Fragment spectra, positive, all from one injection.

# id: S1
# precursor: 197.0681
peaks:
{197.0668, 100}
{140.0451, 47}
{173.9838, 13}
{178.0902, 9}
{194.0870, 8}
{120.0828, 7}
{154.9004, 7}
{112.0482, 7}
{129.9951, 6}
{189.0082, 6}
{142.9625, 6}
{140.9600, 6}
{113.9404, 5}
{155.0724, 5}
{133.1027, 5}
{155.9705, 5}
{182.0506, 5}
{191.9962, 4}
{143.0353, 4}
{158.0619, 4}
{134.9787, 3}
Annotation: Ion formula C10H10N2NaO+; adduct and structure open. Another ion of the same compound would help confirm this. It comes off at 0.8 min.

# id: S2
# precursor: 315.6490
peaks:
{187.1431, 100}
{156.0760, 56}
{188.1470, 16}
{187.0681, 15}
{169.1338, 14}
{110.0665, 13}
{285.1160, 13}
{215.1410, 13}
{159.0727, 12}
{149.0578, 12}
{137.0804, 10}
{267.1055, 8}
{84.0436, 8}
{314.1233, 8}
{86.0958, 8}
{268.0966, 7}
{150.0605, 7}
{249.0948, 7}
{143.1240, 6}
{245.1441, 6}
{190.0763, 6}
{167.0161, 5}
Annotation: By mass alone: 86.0958 C5H12N+, 84.0436 C4H6NO+. It comes off at 0.9 min.

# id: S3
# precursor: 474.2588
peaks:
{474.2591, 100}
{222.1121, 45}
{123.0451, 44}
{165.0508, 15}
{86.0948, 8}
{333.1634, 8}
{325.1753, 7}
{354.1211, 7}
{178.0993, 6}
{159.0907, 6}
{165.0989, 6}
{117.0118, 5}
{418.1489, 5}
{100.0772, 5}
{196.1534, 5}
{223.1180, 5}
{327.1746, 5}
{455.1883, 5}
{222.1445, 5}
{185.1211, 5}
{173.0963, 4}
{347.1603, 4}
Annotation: [M+H]+ of C25H35N3O6; a weak lead is Di-dihydrocaffeoyl spermidine, O=C(CCc1ccc(O)c(O)c1)NCCCCNCCCNC(=O)CCc1ccc(O)c(O)c1 or something close to it. It comes off at 2.3 min.

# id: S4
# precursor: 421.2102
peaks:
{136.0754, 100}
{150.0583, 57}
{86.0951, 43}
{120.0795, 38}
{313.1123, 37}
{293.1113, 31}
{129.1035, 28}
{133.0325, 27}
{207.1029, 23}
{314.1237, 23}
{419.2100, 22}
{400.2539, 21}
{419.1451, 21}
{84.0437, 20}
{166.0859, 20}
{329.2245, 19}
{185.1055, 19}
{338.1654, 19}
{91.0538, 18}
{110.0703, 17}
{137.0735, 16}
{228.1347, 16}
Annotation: By mass alone: 110.0703 C5H8N3+, 91.0538 C7H7+, 84.0437 C4H6NO+. Often a marker: 110.0703 (histidine immonium), 91.0538 (benzyl or tropylium), 84.0437 (glutamate or glutamine fragment); isomers are possible. It comes off at 2.4 min.

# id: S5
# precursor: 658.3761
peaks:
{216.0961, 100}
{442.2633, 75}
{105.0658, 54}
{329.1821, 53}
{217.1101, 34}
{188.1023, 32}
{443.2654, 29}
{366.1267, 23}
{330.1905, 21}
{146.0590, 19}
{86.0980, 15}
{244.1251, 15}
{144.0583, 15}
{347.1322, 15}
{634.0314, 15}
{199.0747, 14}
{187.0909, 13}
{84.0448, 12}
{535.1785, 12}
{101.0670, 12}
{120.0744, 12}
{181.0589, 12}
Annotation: By mass alone: 105.0658 C3H9N2O2+, 84.0448 C4H6NO+. It comes off at 2.5 min.

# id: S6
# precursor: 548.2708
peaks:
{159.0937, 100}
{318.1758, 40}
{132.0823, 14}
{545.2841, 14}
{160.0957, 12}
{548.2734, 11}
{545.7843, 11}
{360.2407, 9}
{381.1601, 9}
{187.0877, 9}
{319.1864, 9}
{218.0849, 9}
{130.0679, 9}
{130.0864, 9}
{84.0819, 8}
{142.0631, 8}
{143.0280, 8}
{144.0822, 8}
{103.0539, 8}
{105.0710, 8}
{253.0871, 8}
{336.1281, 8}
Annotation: Ion formula probably C32H36F2N3O3+. It comes off at 2.6 min.

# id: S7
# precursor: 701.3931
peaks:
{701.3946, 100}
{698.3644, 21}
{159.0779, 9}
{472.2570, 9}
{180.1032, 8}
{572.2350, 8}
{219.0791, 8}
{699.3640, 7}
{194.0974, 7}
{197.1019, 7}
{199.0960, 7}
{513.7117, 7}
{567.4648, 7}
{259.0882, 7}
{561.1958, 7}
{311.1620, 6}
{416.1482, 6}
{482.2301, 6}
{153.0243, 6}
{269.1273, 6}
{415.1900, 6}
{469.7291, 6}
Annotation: Ion formula C30H62NaO16+; adduct and structure open. Another ion of the same compound would help confirm this. It comes off at 2.6 min.

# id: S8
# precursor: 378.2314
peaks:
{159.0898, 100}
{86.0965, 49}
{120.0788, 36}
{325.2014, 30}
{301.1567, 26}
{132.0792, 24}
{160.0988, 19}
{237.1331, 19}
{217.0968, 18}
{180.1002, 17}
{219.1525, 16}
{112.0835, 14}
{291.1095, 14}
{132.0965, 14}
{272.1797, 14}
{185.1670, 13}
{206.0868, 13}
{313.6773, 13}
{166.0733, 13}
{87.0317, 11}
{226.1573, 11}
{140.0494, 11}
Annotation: By mass alone: 86.0965 C5H12N+. Often a marker: 86.0965 (leucine or isoleucine immonium); isomers are possible. It comes off at 2.7 min.

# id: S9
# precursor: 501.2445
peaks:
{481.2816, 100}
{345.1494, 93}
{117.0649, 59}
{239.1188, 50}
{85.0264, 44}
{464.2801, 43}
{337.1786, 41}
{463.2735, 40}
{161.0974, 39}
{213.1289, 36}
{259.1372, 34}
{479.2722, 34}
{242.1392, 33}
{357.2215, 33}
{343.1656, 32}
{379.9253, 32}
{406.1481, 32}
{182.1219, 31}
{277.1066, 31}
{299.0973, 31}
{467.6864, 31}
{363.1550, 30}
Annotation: Ion formula probably C26H38NaO8+. Another ion of the same compound would help confirm this. Much of the strong signal is not assigned to this ion. It comes off at 2.9 min.

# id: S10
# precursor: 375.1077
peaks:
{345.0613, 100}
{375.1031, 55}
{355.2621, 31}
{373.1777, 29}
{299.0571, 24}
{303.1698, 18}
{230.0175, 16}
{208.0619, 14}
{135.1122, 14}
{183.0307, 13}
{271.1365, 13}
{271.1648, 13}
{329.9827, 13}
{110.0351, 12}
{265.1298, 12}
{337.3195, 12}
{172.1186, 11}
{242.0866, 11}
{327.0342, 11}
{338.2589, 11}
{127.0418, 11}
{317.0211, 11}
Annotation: By mass alone: 172.1186 C6H14N5O+, 135.1122 C5H15N2O2+. It comes off at 3.0 min.

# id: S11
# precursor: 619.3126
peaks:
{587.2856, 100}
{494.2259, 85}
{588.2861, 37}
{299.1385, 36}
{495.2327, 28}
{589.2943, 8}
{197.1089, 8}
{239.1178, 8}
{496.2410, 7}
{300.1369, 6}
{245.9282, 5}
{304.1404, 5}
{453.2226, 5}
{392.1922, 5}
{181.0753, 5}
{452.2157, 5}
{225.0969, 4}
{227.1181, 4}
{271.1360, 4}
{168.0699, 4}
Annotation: Likely formula C34H42N4O7 ([M+H]+, ion C34H43N4O7+). Class: Tetrapyrroles and derivatives. It comes off at 3.3 min.
Annotated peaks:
- 587.2856 C33H39N4O6+ loss of CH4O
- 496.2410 C27H34N3O6+ loss of C7H9NO
- 495.2327 C27H33N3O6+•
- 494.2259 C27H32N3O6+ loss of C7H11NO
- 452.2157 C25H30N3O5+ loss of C9H13NO2
- 300.1369 C21H18NO+
- 299.1385 C17H19N2O3+
- 239.1178 C15H15N2O+
- 227.1181 C14H15N2O+
- 181.0753 C12H9N2+
Chance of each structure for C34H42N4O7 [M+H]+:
- CCC1=C(C)C(C=c2[nH]c(=Cc3[nH]c(C=C4NC(=O)C(C)C4C(C)OC)c(C)c3CCC(=O)O)c(CCC(=O)O)c2C)=NC1=O 0.40
- not listed 0.60

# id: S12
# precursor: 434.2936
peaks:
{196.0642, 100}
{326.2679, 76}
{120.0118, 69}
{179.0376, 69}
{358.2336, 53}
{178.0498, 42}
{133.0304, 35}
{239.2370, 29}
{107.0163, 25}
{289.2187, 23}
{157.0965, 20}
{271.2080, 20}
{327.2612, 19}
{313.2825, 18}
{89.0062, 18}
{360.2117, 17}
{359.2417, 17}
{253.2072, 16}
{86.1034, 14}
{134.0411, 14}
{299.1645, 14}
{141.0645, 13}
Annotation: Ion formula probably C22H44NO5S+. It comes off at 5.2 min.
Annotated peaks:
- 326.2679 C19H36NO3+ loss of C3H8O2S
- 289.2187 C16H33O2S+ loss of C6H11NO3
- 271.2080 C16H31OS+ loss of C6H13NO4
- 239.2370 C16H31O+ loss of C6H13NO4S
- 196.0642 C6H14NO4S+
- 179.0376 C6H11O4S+
- 120.0118 C3H6NO2S+
- 107.0163 C3H7O2S+
- 89.0062 C3H5OS+
Chance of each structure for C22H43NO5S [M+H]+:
- CCCCCCCCCCCCCCCC(=O)NC(CSCC(O)CO)C(=O)O 0.15
- CCCCCCCCCCCCCCCC(=O)NC(CSC(C)C(O)O)C(=O)O 0.04
- not listed 0.81

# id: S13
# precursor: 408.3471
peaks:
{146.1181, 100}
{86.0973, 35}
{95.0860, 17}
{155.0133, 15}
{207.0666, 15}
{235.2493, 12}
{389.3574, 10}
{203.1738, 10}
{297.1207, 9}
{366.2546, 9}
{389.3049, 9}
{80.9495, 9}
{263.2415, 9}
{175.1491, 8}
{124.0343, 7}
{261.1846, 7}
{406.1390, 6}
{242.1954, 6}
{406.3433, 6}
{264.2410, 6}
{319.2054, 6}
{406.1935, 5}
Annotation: Likely formula C25H45NO3 ([M+H]+, ion C25H46NO3+). It comes off at 7.2 min.
Annotated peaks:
- 146.1181 C7H16NO2+
- 95.0860 C7H11+
Chance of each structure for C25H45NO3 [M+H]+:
- CCCCCC=CCC=CCCCCCCCC(=O)NC(CC(C)C)C(=O)OC 0.22
- not listed 0.78

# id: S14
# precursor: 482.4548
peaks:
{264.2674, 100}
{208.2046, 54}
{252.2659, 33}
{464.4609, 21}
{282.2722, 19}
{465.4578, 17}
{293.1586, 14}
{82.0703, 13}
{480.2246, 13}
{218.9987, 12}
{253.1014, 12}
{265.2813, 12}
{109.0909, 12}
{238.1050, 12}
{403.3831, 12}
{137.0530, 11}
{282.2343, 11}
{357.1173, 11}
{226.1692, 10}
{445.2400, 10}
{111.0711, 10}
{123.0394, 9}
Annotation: Ion formula probably C30H60NO3+. This scan alone may not settle the call. Much of the strong signal is not assigned to this ion. It comes off at 8.3 min.

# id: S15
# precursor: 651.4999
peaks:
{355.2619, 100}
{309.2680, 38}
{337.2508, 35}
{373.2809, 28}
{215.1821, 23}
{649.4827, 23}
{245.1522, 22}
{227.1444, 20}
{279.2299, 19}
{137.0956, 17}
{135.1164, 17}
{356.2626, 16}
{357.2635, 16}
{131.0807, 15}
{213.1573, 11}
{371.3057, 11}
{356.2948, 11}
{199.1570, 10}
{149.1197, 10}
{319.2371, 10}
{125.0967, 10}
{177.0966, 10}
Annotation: By mass alone: 135.1164 C10H15+, 131.0807 C5H11N2O2+, 125.0967 C8H13O+. It comes off at 8.5 min.

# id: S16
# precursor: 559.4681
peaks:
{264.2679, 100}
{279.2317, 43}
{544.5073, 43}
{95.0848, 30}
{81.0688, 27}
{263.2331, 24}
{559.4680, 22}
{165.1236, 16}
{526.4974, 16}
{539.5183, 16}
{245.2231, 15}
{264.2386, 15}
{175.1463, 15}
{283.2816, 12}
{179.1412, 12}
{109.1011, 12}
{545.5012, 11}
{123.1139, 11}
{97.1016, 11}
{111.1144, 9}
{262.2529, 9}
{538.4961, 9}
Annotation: Ion formula C34H64NaO4+; adduct and structure open. Another ion of the same compound would help confirm this. It comes off at 9.1 min.

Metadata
Organism or sample type: Homo sapiens
Mass spectrometer: maXis
Study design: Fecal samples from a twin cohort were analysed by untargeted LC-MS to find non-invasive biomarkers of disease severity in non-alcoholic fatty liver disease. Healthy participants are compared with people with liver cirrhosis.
Sample metadata: material: feces; clinical group: healthy; method: reverse phase C18, ESI positive, maXis II; extract: methanol-water (1:1)
Project: twin study
